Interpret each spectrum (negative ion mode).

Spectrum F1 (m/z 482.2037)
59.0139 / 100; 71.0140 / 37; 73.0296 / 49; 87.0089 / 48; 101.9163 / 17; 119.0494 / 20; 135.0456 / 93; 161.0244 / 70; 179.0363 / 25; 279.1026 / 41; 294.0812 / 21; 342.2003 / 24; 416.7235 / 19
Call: Small ions: 87.0089 C3H3O3-, 73.0296 C3H5O2-, 71.0140 C3H3O2-, 59.0139 C2H3O2-. Energy setting: 27.5.

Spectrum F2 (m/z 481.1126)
59.0139 / 7 C2H3O2-; 71.0139 / 5 C3H3O2-; 133.0297 / 25 C8H5O2-; 135.0454 / 14 C8H7O2-; 161.0247 / 100 C9H5O3-; 179.0351 / 9 C9H7O4-; 445.1354 / 90 C19H25O12-; 446.1409 / 8
Call: [M+Cl]- of C19H26O12; a weak lead is O=C(C=Cc1ccc(O)c(O)c1)OCC1OC(OCC(O)C(O)CO)C(O)C(O)C1O or something close to it. Energy setting: 27.5.
Ranked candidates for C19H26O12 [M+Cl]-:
- O=C(C=Cc1ccc(O)c(O)c1)OCC1OC(OCC(O)C(O)CO)C(O)C(O)C1O, p=0.21
- something else, p=0.79

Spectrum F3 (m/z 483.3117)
74.0167 / 1; 270.0887 / 1; 313.1445 / 2 C19H21O4-; 393.3144 / 2; 421.3111 / 3 C29H41O2-; 453.3017 / 6 C29H41O4-; 483.3122 / 100 precursor
Call: C30H43O5-; most likely C30H44O5 as [M-H]-. No structure assigned. Energy setting: 27.5.
Ranked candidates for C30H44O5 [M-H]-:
- CC1(C)C(=O)C=CC2(C)C1CCC1(C)C2CC=C2C3CC(C)(C(=O)O)C(O)CC3(CO)CCC21C, p=0.11
- something else, p=0.89

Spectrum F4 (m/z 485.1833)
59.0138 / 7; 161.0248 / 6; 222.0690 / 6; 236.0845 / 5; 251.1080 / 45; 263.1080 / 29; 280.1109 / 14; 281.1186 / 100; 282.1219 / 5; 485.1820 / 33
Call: Small ions: 59.0138 C2H3O2-. Formula candidates: C27H25N4O5- 0.21. Energy setting: 27.5.

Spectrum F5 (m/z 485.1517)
59.0139 / 100 C2H3O2-; 71.0138 / 7 C3H3O2-; 87.0088 / 9 C3H3O3-; 101.0245 / 9 C4H5O3-; 305.0885 / 22 C12H17O9-; 323.0988 / 10 C12H19O10-; 365.1095 / 15 C14H21O11-; 425.1297 / 5 C16H25O13-
Call: Tentative composition C18H29O15-. Energy setting: 27.5.

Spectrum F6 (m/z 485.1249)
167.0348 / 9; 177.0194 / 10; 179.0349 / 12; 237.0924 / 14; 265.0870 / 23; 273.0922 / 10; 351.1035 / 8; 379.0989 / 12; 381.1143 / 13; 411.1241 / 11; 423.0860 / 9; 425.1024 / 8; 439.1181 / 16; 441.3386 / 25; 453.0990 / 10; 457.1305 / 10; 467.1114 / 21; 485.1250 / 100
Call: Losses from the precursor: CO to 457.1305, CH4O to 453.0990, C2H2O3 to 411.1241. Energy setting: 27.5.

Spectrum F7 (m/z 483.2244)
59.0139 / 100 C2H3O2-; 71.0138 / 13 C3H3O2-; 72.9930 / 6 C2HO3-; 85.0295 / 5 C4H5O2-; 89.0247 / 5 C3H5O3-; 101.0245 / 6 C4H5O3-; 113.0244 / 6 C5H5O3-; 133.0296 / 5 C8H5O2-; 135.0455 / 25 C8H7O2-; 161.0244 / 18 C9H5O3-; 161.0451 / 4 C6H9O5-
Call: C24H35O10-; most likely C24H36O10 as [M-H]-. No structure assigned. Energy setting: 27.5.

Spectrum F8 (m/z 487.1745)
59.0139 / 9 C2H3O2-; 71.0138 / 5 C3H3O2-; 93.0346 / 17 C6H5O-; 101.0246 / 5 C4H5O3-; 137.0247 / 62 C7H5O3-; 179.0349 / 7 C9H7O4-; 239.0563 / 7 C11H11O6-; 451.1979 / 100 C23H31O9-; 452.2004 / 9
Call: Tentative composition C23H32ClO9-. Energy setting: 27.5.

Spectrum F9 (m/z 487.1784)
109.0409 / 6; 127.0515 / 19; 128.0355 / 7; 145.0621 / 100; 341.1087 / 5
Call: Formula candidates: C17H31N2O14- 0.52. Under C17H31N2O14-: fragments: 341.1087 C12H21O11-, 145.0621 C5H9N2O3-, 128.0355 C5H6NO3-, 127.0515 C5H7N2O2-, 109.0409 C5H5N2O-. Energy setting: 27.5.

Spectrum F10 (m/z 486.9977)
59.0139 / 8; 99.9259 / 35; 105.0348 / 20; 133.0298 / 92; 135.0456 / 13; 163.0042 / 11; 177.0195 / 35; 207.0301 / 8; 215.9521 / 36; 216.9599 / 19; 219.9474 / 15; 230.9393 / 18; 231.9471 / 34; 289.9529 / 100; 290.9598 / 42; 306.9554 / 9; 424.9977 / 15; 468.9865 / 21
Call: Small ions: 59.0139 C2H3O2-. Energy setting: 27.5.

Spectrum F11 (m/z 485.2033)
59.0139 / 4 C2H3O2-; 73.0295 / 5 C3H5O2-; 135.1180 / 6 C10H15-; 137.0974 / 9 C9H13O-; 179.1079 / 100 C11H15O2-; 180.1114 / 4; 205.0871 / 14 C12H13O3-; 223.0976 / 5 C12H15O4-; 485.2030 / 62 precursor
Call: C23H33O11-; most likely C23H34O11 as [M-H]-. No structure assigned. Energy setting: 27.5.

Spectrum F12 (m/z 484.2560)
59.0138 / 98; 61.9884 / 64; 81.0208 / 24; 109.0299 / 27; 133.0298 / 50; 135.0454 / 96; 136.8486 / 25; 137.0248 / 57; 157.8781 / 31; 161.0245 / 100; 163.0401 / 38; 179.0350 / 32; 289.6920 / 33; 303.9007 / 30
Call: Small ions: 109.0299 C6H5O2-, 59.0138 C2H3O2-. Formula candidates: C24H38NO9- 0.44. Energy setting: 27.5.

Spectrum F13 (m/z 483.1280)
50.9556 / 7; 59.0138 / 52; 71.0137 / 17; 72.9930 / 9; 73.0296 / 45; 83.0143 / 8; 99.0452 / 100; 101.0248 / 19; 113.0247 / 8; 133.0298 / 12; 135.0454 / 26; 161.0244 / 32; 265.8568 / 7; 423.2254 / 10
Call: Formula candidates: C18H28O13P- 0.68; C25H23O10- 0.19. Under C18H28O13P-: main product ions: 161.0244 C9H5O3-, 135.0454 C8H7O2-, 133.0298 C8H5O2-, 113.0247 C5H5O3-, 101.0248 C4H5O3-, 99.0452 C5H7O2-, 83.0143 C4H3O2-, 73.0296 C3H5O2-, 72.9930 C2HO3-, 71.0137 C3H3O2-, 59.0138 C2H3O2-. Energy setting: 27.5.

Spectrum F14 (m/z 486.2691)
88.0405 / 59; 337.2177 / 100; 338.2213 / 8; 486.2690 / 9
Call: Small ions: 88.0405 C3H6NO2-. Formula candidates: C28H40NO4S- 0.15. Energy setting: 27.5.

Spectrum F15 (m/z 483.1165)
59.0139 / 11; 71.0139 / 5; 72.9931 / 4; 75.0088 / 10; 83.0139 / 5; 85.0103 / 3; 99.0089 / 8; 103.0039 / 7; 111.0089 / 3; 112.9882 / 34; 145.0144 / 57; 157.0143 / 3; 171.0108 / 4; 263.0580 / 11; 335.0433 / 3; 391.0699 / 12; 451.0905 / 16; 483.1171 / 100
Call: Losses from the precursor: CH4O to 451.0905. Small ions: 145.0144 C5H5O5-, 103.0039 C3H3O4-, 99.0089 C4H3O3-, 83.0139 C4H3O2-, 75.0088 C2H3O3-, 72.9931 C2HO3-, 71.0139 C3H3O2-, 59.0139 C2H3O2-. Energy setting: 27.5.

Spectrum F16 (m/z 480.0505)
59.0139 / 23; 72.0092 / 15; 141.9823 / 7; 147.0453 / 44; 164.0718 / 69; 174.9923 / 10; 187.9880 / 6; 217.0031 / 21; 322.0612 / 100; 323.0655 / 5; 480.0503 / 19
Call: Small ions: 72.0092 C2H2NO2-, 59.0139 C2H3O2-. Energy setting: 27.5.

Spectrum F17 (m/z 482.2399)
59.0139 / 93 C2H3O2-; 71.0139 / 52 C3H3O2-; 73.0297 / 18 C3H5O2-; 85.0295 / 40 C4H5O2-; 87.0454 / 12 C4H7O2-; 89.0247 / 19 C3H5O3-; 95.0140 / 12 C5H3O2-; 99.0085 / 13 C4H3O3-; 101.0248 / 15 C4H5O3-; 113.0248 / 67 C5H5O3-; 133.0292 / 14 C8H5O2-; 134.0377 / 19 C8H6O2-•; 135.0454 / 100 C8H7O2-; 160.0169 / 23; 161.0249 / 47 C9H5O3-; 161.0459 / 12 C6H9O5-; 175.0402 / 30 C10H7O3-; 179.0355 / 21 C9H7O4-
Call: Tentative composition C24H36NO9-. Energy setting: 27.5.

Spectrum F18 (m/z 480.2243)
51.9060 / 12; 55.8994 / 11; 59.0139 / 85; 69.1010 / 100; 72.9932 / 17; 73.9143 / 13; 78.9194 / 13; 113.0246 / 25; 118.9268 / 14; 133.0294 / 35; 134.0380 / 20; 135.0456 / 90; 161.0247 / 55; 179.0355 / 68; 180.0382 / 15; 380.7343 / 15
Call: Small ions: 113.0246 C5H5O3-, 72.9932 C2HO3-, 59.0139 C2H3O2-. Commonly read as 113.0246 (hexuronic acid or hexose fragment), though other structures fit. Energy setting: 27.5.

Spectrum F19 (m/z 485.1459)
59.0138 / 8 C2H3O2-; 134.0374 / 9; 135.0454 / 100 C8H7O2-; 161.0246 / 12 C9H5O3-; 179.0351 / 85 C9H7O4-; 191.0720 / 5 C11H11O3-; 202.0636 / 8; 248.0328 / 7; 261.0770 / 16 C14H13O5-; 305.1035 / 56 C16H17O6-; 323.1139 / 15 C16H19O7-
Call: Tentative composition C25H25O10-. Energy setting: 27.5.

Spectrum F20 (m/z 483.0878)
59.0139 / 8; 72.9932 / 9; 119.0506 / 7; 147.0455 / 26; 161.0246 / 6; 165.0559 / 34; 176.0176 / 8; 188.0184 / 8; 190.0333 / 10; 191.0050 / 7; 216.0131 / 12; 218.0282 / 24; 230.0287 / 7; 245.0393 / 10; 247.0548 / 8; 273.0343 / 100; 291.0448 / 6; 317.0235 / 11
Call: Small ions: 72.9932 C2HO3-, 59.0139 C2H3O2-. Energy setting: 27.5.

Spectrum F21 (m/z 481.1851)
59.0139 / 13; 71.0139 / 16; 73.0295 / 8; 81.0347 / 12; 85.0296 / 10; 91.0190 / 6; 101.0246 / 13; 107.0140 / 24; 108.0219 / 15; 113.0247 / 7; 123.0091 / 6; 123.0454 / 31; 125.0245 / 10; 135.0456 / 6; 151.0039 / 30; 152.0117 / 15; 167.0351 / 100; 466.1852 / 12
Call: Small ions: 125.0245 C6H5O3-, 123.0454 C7H7O2-, 113.0247 C5H5O3-, 101.0246 C4H5O3-, 85.0296 C4H5O2-, 81.0347 C5H5O-, 73.0295 C3H5O2-, 71.0139 C3H3O2-, 59.0139 C2H3O2-. Formula candidates: C20H34O11P- 0.36; C27H29O8- 0.15. Energy setting: 27.5.

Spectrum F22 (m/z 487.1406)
177.0199 / 10 C9H5O4-; 179.0354 / 8 C9H7O4-; 239.1079 / 8 C16H15O2-; 265.0870 / 5 C17H13O3-; 267.1020 / 11; 369.0762 / 5 C23H13O5-; 381.1139 / 6 C25H17O4-; 383.1307 / 8; 399.1245 / 7 C25H19O5-; 415.1564 / 5 C26H23O5-; 425.1029 / 6 C26H17O6-; 427.1192 / 5 C26H19O6-; 430.1057 / 5 C25H18O7-•; 455.1131 / 12 C27H19O7-; 457.1308 / 16 C27H21O7-; 459.1450 / 7 C27H23O7-; 469.1292 / 8 C28H21O7-; 487.1405 / 100 precursor
Call: Tentative composition C28H23O8-. Energy setting: 27.5.

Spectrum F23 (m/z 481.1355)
59.0138 / 10 C2H3O2-; 108.0217 / 7; 109.0296 / 7 C6H5O2-; 110.0011 / 8; 123.0453 / 7 C7H7O2-; 125.0246 / 16 C6H5O3-; 137.9960 / 7; 139.0403 / 22 C7H7O3-; 152.0117 / 8; 153.0195 / 100 C7H5O4-; 154.0272 / 9; 167.0351 / 23 C8H7O4-; 168.0067 / 12 C7H4O5-•; 168.0429 / 30 C8H8O4-•; 169.0506 / 7 C8H9O4-; 297.0617 / 11 C13H13O8-; 311.0776 / 17 C14H15O8-; 341.0880 / 11 C15H17O9-
Call: [M-H]- of C22H26O12; a weak lead is COc1cc(C(=O)OCC2OC(Oc3cc(O)c(OC)c(OC)c3)C(O)C(O)C2O)ccc1O or something close to it. Likely class: Tannins. Energy setting: 27.5.

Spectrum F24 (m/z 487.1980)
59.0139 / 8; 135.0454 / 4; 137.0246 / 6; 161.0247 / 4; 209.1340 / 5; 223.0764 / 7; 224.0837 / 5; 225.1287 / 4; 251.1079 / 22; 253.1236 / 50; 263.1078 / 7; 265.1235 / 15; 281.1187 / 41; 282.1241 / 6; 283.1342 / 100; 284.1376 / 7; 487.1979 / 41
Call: Small ions: 59.0139 C2H3O2-. Formula candidates: C27H27N4O5- 0.09. Energy setting: 27.5.

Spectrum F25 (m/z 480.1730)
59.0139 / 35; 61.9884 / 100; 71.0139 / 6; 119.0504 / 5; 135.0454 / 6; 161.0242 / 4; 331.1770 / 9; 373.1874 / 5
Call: Formula candidates: C19H30NO13- 0.73; C20H34NO8S2- 0.19. Under C19H30NO13-: assigned ions: 373.1874 C18H29O8-, 331.1770 C16H27O7-, 161.0242 C9H5O3-, 135.0454 C8H7O2-, 119.0504 C8H7O-, 71.0139 C3H3O2-, 59.0139 C2H3O2-. Energy setting: 27.5.
